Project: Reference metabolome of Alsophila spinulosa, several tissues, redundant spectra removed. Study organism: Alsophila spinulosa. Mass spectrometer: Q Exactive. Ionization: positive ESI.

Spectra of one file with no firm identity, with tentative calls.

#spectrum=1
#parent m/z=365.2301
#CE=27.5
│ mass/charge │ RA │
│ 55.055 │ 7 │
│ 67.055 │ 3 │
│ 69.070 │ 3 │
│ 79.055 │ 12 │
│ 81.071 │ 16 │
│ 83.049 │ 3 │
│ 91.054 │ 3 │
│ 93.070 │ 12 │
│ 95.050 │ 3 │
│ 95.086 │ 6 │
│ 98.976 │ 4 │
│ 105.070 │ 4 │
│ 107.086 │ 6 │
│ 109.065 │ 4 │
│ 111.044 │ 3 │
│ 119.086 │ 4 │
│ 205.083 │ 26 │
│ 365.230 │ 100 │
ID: By mass alone: 119.086 C9H11+, 111.044 C6H7O2+, 109.065 C7H9O+, 107.086 C8H11+, 105.070 C8H9+, 95.086 C7H11+, 93.070 C7H9+, 91.054 C7H7+, 83.049 C5H7O+, 69.070 C5H9+.

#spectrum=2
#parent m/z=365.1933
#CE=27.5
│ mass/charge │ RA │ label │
│ 55.055 │ 2 │ C4H7+ │
│ 56.966 │ 5 │  │
│ 60.922 │ 2 │  │
│ 67.055 │ 4 │ C5H7+ │
│ 69.071 │ 4 │ C5H9+ │
│ 79.055 │ 3 │ C6H7+ │
│ 81.034 │ 3 │ C5H5O+ │
│ 81.071 │ 8 │ C6H9+ │
│ 85.029 │ 3 │ C4H5O2+ │
│ 93.070 │ 4 │ C7H9+ │
│ 97.028 │ 3 │ C5H5O2+ │
│ 107.049 │ 2 │ C7H7O+ │
│ 116.986 │ 3 │  │
│ 119.085 │ 4 │ C9H11+ │
│ 237.109 │ 2 │ C11H18NaO4+ │
│ 285.099 │ 3 │  │
│ 363.209 │ 2 │  │
│ 365.193 │ 100 │ C18H30NaO6+ (precursor) │
ID: Ion formula probably C18H30NaO6+.

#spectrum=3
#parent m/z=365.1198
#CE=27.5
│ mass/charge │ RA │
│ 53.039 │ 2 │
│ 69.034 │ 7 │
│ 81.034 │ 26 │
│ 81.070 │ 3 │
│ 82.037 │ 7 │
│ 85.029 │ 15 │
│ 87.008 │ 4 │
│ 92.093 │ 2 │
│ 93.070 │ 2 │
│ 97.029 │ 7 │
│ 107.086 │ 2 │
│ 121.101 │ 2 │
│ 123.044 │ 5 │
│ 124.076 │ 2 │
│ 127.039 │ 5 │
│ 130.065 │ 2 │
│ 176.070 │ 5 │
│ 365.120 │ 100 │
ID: By mass alone: 130.065 C9H8N+, 127.039 C6H7O3+, 124.076 C7H10NO+, 123.044 C7H7O2+, 121.101 C9H13+, 107.086 C8H11+, 97.029 C5H5O2+, 93.070 C7H9+, 87.008 C3H3O3+, 85.029 C4H5O2+, 81.070 C6H9+, 81.034 C5H5O+.

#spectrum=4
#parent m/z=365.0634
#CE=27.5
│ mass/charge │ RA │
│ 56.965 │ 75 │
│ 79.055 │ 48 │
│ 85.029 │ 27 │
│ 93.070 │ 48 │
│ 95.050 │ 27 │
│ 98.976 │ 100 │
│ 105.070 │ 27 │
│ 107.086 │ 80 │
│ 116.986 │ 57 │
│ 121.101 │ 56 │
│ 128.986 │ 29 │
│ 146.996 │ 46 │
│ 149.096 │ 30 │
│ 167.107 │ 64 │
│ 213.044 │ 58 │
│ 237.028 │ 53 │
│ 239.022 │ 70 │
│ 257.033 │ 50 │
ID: By mass alone: 149.096 C10H13O+, 121.101 C9H13+, 107.086 C8H11+, 105.070 C8H9+, 95.050 C6H7O+, 93.070 C7H9+, 85.029 C4H5O2+, 79.055 C6H7+.

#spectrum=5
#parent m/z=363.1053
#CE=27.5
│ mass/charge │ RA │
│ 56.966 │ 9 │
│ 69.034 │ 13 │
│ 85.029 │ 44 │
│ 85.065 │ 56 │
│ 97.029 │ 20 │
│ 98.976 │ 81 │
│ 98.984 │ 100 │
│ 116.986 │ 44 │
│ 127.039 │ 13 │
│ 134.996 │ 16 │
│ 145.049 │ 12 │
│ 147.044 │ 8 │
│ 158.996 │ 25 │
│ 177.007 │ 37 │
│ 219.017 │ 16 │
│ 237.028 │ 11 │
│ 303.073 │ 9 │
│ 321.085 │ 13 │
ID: By mass alone: 127.039 C6H7O3+, 97.029 C5H5O2+, 85.065 C5H9O+, 85.029 C4H5O2+.

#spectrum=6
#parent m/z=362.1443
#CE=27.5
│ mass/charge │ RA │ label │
│ 65.039 │ 27 │ C5H5+ │
│ 69.034 │ 43 │ C4H5O+ │
│ 71.050 │ 16 │ C4H7O+ │
│ 81.034 │ 17 │ C5H5O+ │
│ 85.029 │ 79 │ C4H5O2+ │
│ 87.045 │ 17 │ C4H7O2+ │
│ 93.034 │ 23 │ C6H5O+ │
│ 97.029 │ 56 │ C5H5O2+ │
│ 99.044 │ 56 │ C5H7O2+ │
│ 111.044 │ 100 │ C6H7O2+ │
│ 125.060 │ 50 │ C7H9O2+ │
│ 127.039 │ 25 │ C6H7O3+ │
│ 131.049 │ 13 │ C9H7O+ │
│ 132.053 │ 9 │  │
│ 141.054 │ 9 │ C7H9O3+ │
│ 151.039 │ 49 │ C8H7O3+ │
│ 159.065 │ 15 │ C7H11O4+ │
│ 169.049 │ 88 │ C8H9O4+ │
ID: [M+NH4]+ of C15H20O9; a weak lead is COc1cc(C(=O)O)ccc1OC1OC(CO)C(OC)C(O)C1O or something close to it. Class: Tannins.
Ranked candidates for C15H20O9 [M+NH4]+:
- COc1cc(C(=O)O)ccc1OC1OC(CO)C(OC)C(O)C1O (0.28)
- something else (0.72)

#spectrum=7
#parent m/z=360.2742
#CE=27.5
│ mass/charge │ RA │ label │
│ 55.055 │ 40 │ C4H7+ │
│ 67.055 │ 65 │ C5H7+ │
│ 69.071 │ 34 │ C5H9+ │
│ 71.050 │ 100 │ C4H7O+ │
│ 79.055 │ 64 │ C6H7+ │
│ 81.070 │ 59 │ C6H9+ │
│ 85.029 │ 29 │ C4H5O2+ │
│ 91.055 │ 28 │ C7H7+ │
│ 93.070 │ 46 │ C7H9+ │
│ 95.086 │ 33 │ C7H11+ │
│ 105.070 │ 21 │ C8H9+ │
│ 107.086 │ 42 │ C8H11+ │
│ 109.102 │ 34 │ C8H13+ │
│ 119.086 │ 21 │ C9H11+ │
│ 153.018 │ 26 │  │
│ 173.117 │ 28 │ C9H17O3+ │
│ 227.164 │ 22 │ C13H23O3+ │
│ 275.200 │ 29 │  │
ID: C19H38NO5+; most likely C19H34O5 as [M+NH4]+. No structure assigned.

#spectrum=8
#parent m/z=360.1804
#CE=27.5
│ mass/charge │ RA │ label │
│ 55.055 │ 10 │ C4H7+ │
│ 67.055 │ 19 │ C5H7+ │
│ 79.055 │ 14 │ C6H7+ │
│ 81.070 │ 11 │ C6H9+ │
│ 85.029 │ 12 │ C4H5O2+ │
│ 91.055 │ 12 │ C7H7+ │
│ 93.070 │ 10 │ C7H9+ │
│ 95.086 │ 9 │ C7H11+ │
│ 105.070 │ 10 │ C8H9+ │
│ 119.086 │ 10 │ C9H11+ │
│ 127.039 │ 7 │ C6H7O3+ │
│ 131.086 │ 20 │ C10H11+ │
│ 133.101 │ 12 │ C10H13+ │
│ 159.117 │ 7 │ C12H15+ │
│ 230.117 │ 100 │ C14H16NO2+ │
│ 252.138 │ 13 │ C17H18NO+ │
│ 284.165 │ 20 │ C18H22NO2+ (C2H4O3 lost) │
│ 360.180 │ 59 │ C20H26NO5+ (precursor) │
ID: [M+H]+ of C20H25NO5; a weak lead is COC(=O)OC1=C(c2cc(C)ccc2C)C(=O)NC12CCC(OC)CC2 or something close to it.
Ranked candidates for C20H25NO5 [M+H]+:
- COC(=O)OC1=C(c2cc(C)ccc2C)C(=O)NC12CCC(OC)CC2 (0.32)
- something else (0.68)

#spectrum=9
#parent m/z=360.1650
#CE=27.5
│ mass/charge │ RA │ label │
│ 61.029 │ 2 │  │
│ 69.034 │ 5 │ C4H5O+ │
│ 85.029 │ 15 │ C4H5O2+ │
│ 97.029 │ 4 │ C5H5O2+ │
│ 123.044 │ 100 │ C7H7O2+ │
│ 127.039 │ 3 │  │
│ 135.080 │ 3 │  │
│ 145.065 │ 3 │  │
│ 163.039 │ 3 │  │
│ 163.075 │ 20 │ C10H11O2+ │
│ 181.086 │ 6 │ C10H13O3+ │
ID: [M+NH4]+ of C16H22O8; a weak lead is CC(=O)CCc1ccc(OC2OC(CO)C(O)C(O)C2O)c(O)c1 or something close to it. Class: Organooxygen compounds.
Ranked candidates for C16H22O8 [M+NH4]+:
- Myzodendrone, CC(=O)CCc1ccc(O)c(OC2OC(CO)C(O)C(O)C2O)c1 (0.16)
- CC(=O)CCc1ccc(OC2OC(CO)C(O)C(O)C2O)c(O)c1 (0.08)
- something else (0.76)

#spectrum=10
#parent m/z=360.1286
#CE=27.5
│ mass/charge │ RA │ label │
│ 69.034 │ 8 │ C4H5O+ │
│ 85.029 │ 22 │ C4H5O2+ │
│ 89.039 │ 5 │ C7H5+ │
│ 97.029 │ 7 │ C5H5O2+ │
│ 107.086 │ 7 │ C8H11+ │
│ 117.034 │ 7 │ C8H5O+ │
│ 123.044 │ 61 │ C7H7O2+ │
│ 127.039 │ 5 │ C6H7O3+ │
│ 133.102 │ 3 │  │
│ 135.044 │ 19 │ C8H7O2+ │
│ 145.028 │ 15 │ C9H5O2+ │
│ 145.049 │ 3 │  │
│ 163.039 │ 100 │ C9H7O3+ │
│ 163.075 │ 11 │ C10H11O2+ │
│ 181.049 │ 22 │ C9H9O4+ │
│ 181.085 │ 5 │  │
│ 197.117 │ 6 │ C11H17O3+ │
│ 198.121 │ 3 │  │
ID: Likely Glucocaffeic acid, O=C(O)C=Cc1ccc(OC2OC(CO)C(O)C(O)C2O)c(O)c1 or a close isomer (C15H18O9, [M+NH4]+). Class: Organooxygen compounds.
Ranked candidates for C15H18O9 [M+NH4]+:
- Glucocaffeic acid, O=C(O)C=Cc1ccc(OC2OC(CO)C(O)C(O)C2O)c(O)c1 (0.21)
- Caffeic acid 3-glucoside, O=C(O)C=Cc1ccc(O)c(OC2OC(CO)C(O)C(O)C2O)c1 (0.21)
- Caffeic acid hexoside, O=C(C=Cc1ccc(O)c(O)c1)OC1OC(CO)C(O)C(O)C1O (0.11)
- something else (0.47)

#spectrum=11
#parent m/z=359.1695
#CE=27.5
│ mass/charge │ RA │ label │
│ 69.034 │ 3 │  │
│ 85.029 │ 13 │ C4H5O2+ │
│ 91.055 │ 7 │ C7H7+ │
│ 93.070 │ 14 │ C7H9+ │
│ 95.050 │ 4 │  │
│ 97.029 │ 3 │  │
│ 105.070 │ 13 │ C8H9+ │
│ 107.086 │ 40 │ C8H11+ │
│ 109.101 │ 3 │  │
│ 119.085 │ 5 │ C9H11+ │
│ 121.065 │ 4 │ C8H9O+ │
│ 133.101 │ 42 │ C10H13+ │
│ 135.117 │ 34 │ C10H15+ │
│ 137.096 │ 3 │  │
│ 151.111 │ 4 │ C10H15O+ │
│ 161.096 │ 22 │ C11H13O+ │
│ 179.106 │ 62 │ C11H15O2+ │
│ 197.117 │ 100 │ C11H17O3+ │
ID: [M+H]+ of C17H26O8; a weak lead is CC1(C)CC(OC2OC(CO)C(O)C(O)C2O)CC2(C)OC(=O)C=C12 or something close to it. Class: Organooxygen compounds.
Ranked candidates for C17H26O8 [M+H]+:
- CC1(C)CC(OC2OC(CO)C(O)C(O)C2O)CC2(C)OC(=O)C=C12 (0.60)
- something else (0.40)

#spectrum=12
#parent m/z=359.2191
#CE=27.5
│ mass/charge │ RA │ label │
│ 67.055 │ 1 │ C5H7+ │
│ 68.980 │ 1 │  │
│ 87.045 │ 3 │ C4H7O2+ │
│ 92.093 │ 2 │  │
│ 93.070 │ 1 │ C7H9+ │
│ 107.087 │ 1 │ C8H11+ │
│ 112.900 │ 1 │  │
│ 134.996 │ 1 │  │
│ 166.065 │ 1 │  │
│ 337.826 │ 1 │  │
│ 359.219 │ 100 │ C20H32NaO4+ (precursor) │
ID: Ion formula probably C20H32NaO4+.

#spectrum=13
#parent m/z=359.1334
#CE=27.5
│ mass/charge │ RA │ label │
│ 69.034 │ 3 │  │
│ 73.029 │ 18 │ C3H5O2+ │
│ 85.029 │ 7 │ C4H5O2+ │
│ 86.097 │ 3 │  │
│ 110.036 │ 3 │  │
│ 125.060 │ 20 │ C7H9O2+ │
│ 137.059 │ 10 │ C8H9O2+ │
│ 149.060 │ 4 │  │
│ 151.039 │ 100 │ C8H7O3+ │
│ 151.075 │ 3 │  │
│ 163.039 │ 5 │ C9H7O3+ │
│ 175.075 │ 5 │ C11H11O2+ │
│ 179.070 │ 23 │ C10H11O3+ │
│ 187.076 │ 7 │ C12H11O2+ │
│ 197.081 │ 46 │ C10H13O4+ │
ID: [M+H]+ of C16H22O9; a weak lead is COc1cc(C(=O)CCOC2OC(CO)C(O)C(O)C2O)ccc1O or something close to it.
Ranked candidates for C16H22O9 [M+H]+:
- COc1cc(C(=O)CCOC2OC(CO)C(O)C(O)C2O)ccc1O (0.19)
- something else (0.81)

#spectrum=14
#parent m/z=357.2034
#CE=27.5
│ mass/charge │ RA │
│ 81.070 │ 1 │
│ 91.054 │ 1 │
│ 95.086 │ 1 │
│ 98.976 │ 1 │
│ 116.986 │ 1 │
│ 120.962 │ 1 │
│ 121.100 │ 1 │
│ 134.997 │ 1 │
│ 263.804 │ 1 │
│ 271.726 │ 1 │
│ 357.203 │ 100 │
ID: Ion formula probably C20H30NaO4+.

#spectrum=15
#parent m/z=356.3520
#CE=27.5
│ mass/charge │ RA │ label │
│ 55.055 │ 16 │ C4H7+ │
│ 57.071 │ 3 │ C4H9+ │
│ 58.066 │ 1 │  │
│ 69.071 │ 11 │ C5H9+ │
│ 70.066 │ 19 │ C4H8N+ │
│ 71.086 │ 1 │  │
│ 83.086 │ 5 │ C6H11+ │
│ 88.076 │ 21 │ C4H10NO+ │
│ 97.101 │ 1 │ C7H13+ │
│ 102.092 │ 6 │ C5H12NO+ │
│ 106.087 │ 10 │ C4H12NO2+ │
│ 338.341 │ 9 │  │
│ 356.352 │ 100 │ C22H46NO2+ (precursor) │
ID: Likely n-oleyldiethanolamine, CCCCCCCCC=CCCCCCCCCN(CCO)CCO or a close isomer (C22H45NO2, [M+H]+).
Ranked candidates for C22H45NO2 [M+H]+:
- n-oleyldiethanolamine, CCCCCCCCC=CCCCCCCCCN(CCO)CCO (0.72)
- something else (0.28)

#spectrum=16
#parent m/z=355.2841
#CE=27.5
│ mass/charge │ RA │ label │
│ 55.055 │ 30 │ C4H7+ │
│ 67.055 │ 85 │ C5H7+ │
│ 69.071 │ 33 │ C5H9+ │
│ 79.055 │ 28 │ C6H7+ │
│ 81.070 │ 100 │ C6H9+ │
│ 83.086 │ 23 │ C6H11+ │
│ 91.055 │ 22 │ C7H7+ │
│ 93.070 │ 32 │ C7H9+ │
│ 95.086 │ 75 │ C7H11+ │
│ 98.976 │ 16 │  │
│ 105.070 │ 15 │ C8H9+ │
│ 107.086 │ 16 │ C8H11+ │
│ 109.101 │ 47 │ C8H13+ │
│ 119.086 │ 16 │ C9H11+ │
│ 121.101 │ 15 │ C9H13+ │
│ 245.226 │ 23 │ C18H29+ │
│ 263.236 │ 36 │  │
│ 337.273 │ 25 │  │
ID: C21H39O4+; most likely C21H38O4 as [M+H]+. No structure assigned.

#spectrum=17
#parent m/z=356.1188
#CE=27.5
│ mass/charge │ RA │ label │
│ 57.034 │ 9 │ C3H5O+ │
│ 69.034 │ 10 │ C4H5O+ │
│ 72.081 │ 18 │  │
│ 85.029 │ 42 │ C4H5O2+ │
│ 86.097 │ 2 │  │
│ 95.013 │ 100 │ C5H3O2+ │
│ 97.029 │ 14 │ C5H5O2+ │
│ 111.008 │ 5 │ C5H3O3+ │
│ 113.023 │ 11 │ C5H5O3+ │
│ 118.086 │ 6 │  │
│ 129.018 │ 19 │ C5H5O4+ │
│ 141.018 │ 54 │ C6H5O4+ │
│ 177.039 │ 60 │ C6H9O6+ │
│ 210.022 │ 18 │  │
ID: [M+NH4]+ of C12H18O11; a weak lead is ascorbyl glucoside, O=C1OC(C(O)CO)C(O)=C1OC1OC(CO)C(O)C(O)C1O or something close to it.
Ranked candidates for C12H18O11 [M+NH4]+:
- ascorbyl glucoside, O=C1OC(C(O)CO)C(O)=C1OC1OC(CO)C(O)C(O)C1O (0.66)
- O=C1OC(C(O)CO)C(OC2OC(CO)C(O)C(O)C2O)C1=O (0.13)
- something else (0.21)

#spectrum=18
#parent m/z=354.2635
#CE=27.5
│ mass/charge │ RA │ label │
│ 55.055 │ 47 │ C4H7+ │
│ 67.055 │ 83 │ C5H7+ │
│ 69.070 │ 39 │ C5H9+ │
│ 79.055 │ 45 │ C6H7+ │
│ 81.070 │ 49 │ C6H9+ │
│ 91.055 │ 51 │ C7H7+ │
│ 93.070 │ 40 │ C7H9+ │
│ 98.976 │ 100 │  │
│ 105.070 │ 49 │ C8H9+ │
│ 107.086 │ 24 │ C8H11+ │
│ 116.986 │ 54 │  │
│ 119.086 │ 37 │ C9H11+ │
│ 129.070 │ 21 │ C10H9+ │
│ 131.086 │ 37 │ C10H11+ │
│ 134.996 │ 32 │  │
│ 198.022 │ 22 │  │
│ 290.947 │ 36 │  │
│ 314.326 │ 22 │  │
ID: C20H36NO4+; most likely C20H32O4 as [M+NH4]+. No structure assigned.

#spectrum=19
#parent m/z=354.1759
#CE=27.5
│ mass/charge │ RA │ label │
│ 55.055 │ 16 │ C4H7+ │
│ 69.034 │ 36 │ C4H5O+ │
│ 69.071 │ 62 │ C5H9+ │
│ 81.034 │ 19 │ C5H5O+ │
│ 81.070 │ 26 │ C6H9+ │
│ 85.029 │ 100 │ C4H5O2+ │
│ 87.008 │ 29 │ C3H3O3+ │
│ 93.070 │ 21 │ C7H9+ │
│ 95.086 │ 16 │ C7H11+ │
│ 97.029 │ 26 │ C5H5O2+ │
│ 97.102 │ 23 │ C7H13+ │
│ 105.019 │ 26 │ C3H5O4+ │
│ 109.029 │ 23 │ C6H5O2+ │
│ 121.101 │ 34 │ C9H13+ │
│ 127.039 │ 37 │ C6H7O3+ │
│ 139.112 │ 78 │ C9H15O+ │
│ 157.122 │ 61 │ C9H17O2+ │
│ 175.133 │ 20 │ C9H19O3+ │
ID: C14H28NO9+; most likely C14H24O9 as [M+NH4]+. No structure assigned.

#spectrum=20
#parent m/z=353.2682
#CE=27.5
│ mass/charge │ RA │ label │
│ 55.055 │ 13 │ C4H7+ │
│ 67.055 │ 96 │ C5H7+ │
│ 69.071 │ 12 │ C5H9+ │
│ 79.055 │ 73 │ C6H7+ │
│ 81.070 │ 100 │ C6H9+ │
│ 91.055 │ 41 │ C7H7+ │
│ 93.070 │ 75 │ C7H9+ │
│ 95.086 │ 71 │ C7H11+ │
│ 105.070 │ 27 │ C8H9+ │
│ 107.086 │ 44 │ C8H11+ │
│ 109.101 │ 30 │ C8H13+ │
│ 119.086 │ 11 │ C9H11+ │
│ 121.101 │ 40 │ C9H13+ │
│ 131.085 │ 12 │ C10H11+ │
│ 135.117 │ 25 │ C10H15+ │
│ 149.132 │ 14 │ C11H17+ │
│ 243.210 │ 24 │ C18H27+ │
│ 261.221 │ 45 │ C18H29O+ (C3H8O3 lost) │
ID: Likely the lipid MG 18:3 (C21H36O4, [M+H]+).

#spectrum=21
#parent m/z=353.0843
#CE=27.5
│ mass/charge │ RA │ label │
│ 52.032 │ 3 │  │
│ 56.966 │ 4 │  │
│ 69.071 │ 5 │ C5H9+ │
│ 81.034 │ 4 │ C5H5O+ │
│ 85.029 │ 8 │ C4H5O2+ │
│ 85.065 │ 6 │ C5H9O+ │
│ 97.065 │ 8 │ C6H9O+ │
│ 109.029 │ 4 │ C6H5O2+ │
│ 109.065 │ 5 │ C7H9O+ │
│ 127.075 │ 22 │ C7H11O2+ │
│ 128.078 │ 6 │  │
│ 155.107 │ 4 │ C9H15O2+ │
│ 173.081 │ 5 │ C8H13O4+ │
│ 185.042 │ 19 │ C6H10NaO5+ │
│ 260.969 │ 4 │  │
│ 353.084 │ 100 │ C14H18NaO9+ (precursor) │
ID: Ion formula probably C14H18NaO9+.

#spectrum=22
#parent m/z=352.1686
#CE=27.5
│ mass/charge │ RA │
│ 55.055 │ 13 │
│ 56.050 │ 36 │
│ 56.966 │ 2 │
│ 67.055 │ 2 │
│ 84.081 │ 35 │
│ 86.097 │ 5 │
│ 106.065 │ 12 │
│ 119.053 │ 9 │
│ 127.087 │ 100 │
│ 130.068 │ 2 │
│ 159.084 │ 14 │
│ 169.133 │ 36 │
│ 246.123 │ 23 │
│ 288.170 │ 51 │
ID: Ranked ion formulas (unconfirmed): C17H26N3O3S+ (78% of fragment height). The first would be C17H25N3O3S as [M+H]+. Assuming C17H26N3O3S+: peaks explained: 288.170 C16H22N3O2+, 246.123 C13H16N3O2+, 169.133 C9H17N2O+, 159.084 C8H15OS+, 127.087 C6H11N2O+, 119.053 C5H11OS+, 106.065 C7H8N+, 86.097 C5H12N+, 84.081 C5H10N+, 56.050 C3H6N+, 55.055 C4H7+.

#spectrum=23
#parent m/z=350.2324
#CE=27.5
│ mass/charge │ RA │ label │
│ 55.055 │ 29 │ C4H7+ │
│ 79.055 │ 9 │ C6H7+ │
│ 81.070 │ 8 │ C6H9+ │
│ 83.086 │ 12 │ C6H11+ │
│ 94.065 │ 9 │ C6H8N+ │
│ 97.102 │ 17 │ C7H13+ │
│ 108.081 │ 9 │ C7H10N+ │
│ 120.081 │ 8 │ C8H10N+ │
│ 124.076 │ 13 │ C7H10NO+ │
│ 125.096 │ 7 │ C8H13O+ │
│ 138.091 │ 47 │ C8H12NO+ │
│ 162.128 │ 11 │ C11H16N+ │
│ 164.106 │ 7 │ C10H14NO+ │
│ 178.122 │ 9 │ C11H16NO+ │
│ 180.138 │ 27 │ C11H18NO+ │
│ 308.185 │ 12 │ C17H26NO4+ (C3H6 lost) │
│ 332.222 │ 28 │ C20H30NO3+ (H2O lost) │
│ 350.232 │ 100 │ C20H32NO4+ (precursor) │
ID: C20H32NO4+; most likely C20H31NO4 as [M+H]+. No structure assigned.

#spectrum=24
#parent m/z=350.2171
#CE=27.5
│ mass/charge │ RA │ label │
│ 67.055 │ 11 │ C5H7+ │
│ 69.034 │ 11 │ C4H5O+ │
│ 71.050 │ 79 │ C4H7O+ │
│ 79.055 │ 14 │ C6H7+ │
│ 81.070 │ 100 │ C6H9+ │
│ 85.029 │ 72 │ C4H5O2+ │
│ 85.065 │ 29 │ C5H9O+ │
│ 91.055 │ 10 │ C7H7+ │
│ 93.070 │ 59 │ C7H9+ │
│ 95.086 │ 30 │ C7H11+ │
│ 97.029 │ 17 │ C5H5O2+ │
│ 107.086 │ 54 │ C8H11+ │
│ 120.081 │ 10 │  │
│ 127.039 │ 15 │ C6H7O3+ │
│ 135.117 │ 47 │ C10H15+ │
│ 137.132 │ 26 │ C10H17+ │
│ 145.050 │ 12 │ C6H9O4+ │
│ 153.128 │ 11 │ C10H17O+ │
ID: C16H32NO7+; most likely C16H28O7 as [M+NH4]+. No structure assigned. Class: Prenol lipids.
Ranked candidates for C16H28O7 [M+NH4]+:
- CC(C)C1(OC2OC(CO)C(O)C(O)C2O)CC=C(CO)CC1 (0.05)
- CC(C)=CCC(O)C(C)=CCOC1OC(CO)C(O)C(O)C1O (0.05)
- something else (0.90)

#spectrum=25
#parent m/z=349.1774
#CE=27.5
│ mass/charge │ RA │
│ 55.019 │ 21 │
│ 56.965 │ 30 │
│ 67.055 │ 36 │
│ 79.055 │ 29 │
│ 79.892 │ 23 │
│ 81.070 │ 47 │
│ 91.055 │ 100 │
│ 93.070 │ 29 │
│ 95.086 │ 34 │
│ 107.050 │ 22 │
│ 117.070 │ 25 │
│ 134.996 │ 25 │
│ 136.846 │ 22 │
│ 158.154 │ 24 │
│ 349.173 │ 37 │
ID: By mass alone: 117.070 C9H9+, 107.050 C7H7O+, 93.070 C7H9+, 91.055 C7H7+, 81.070 C6H9+, 79.055 C6H7+.
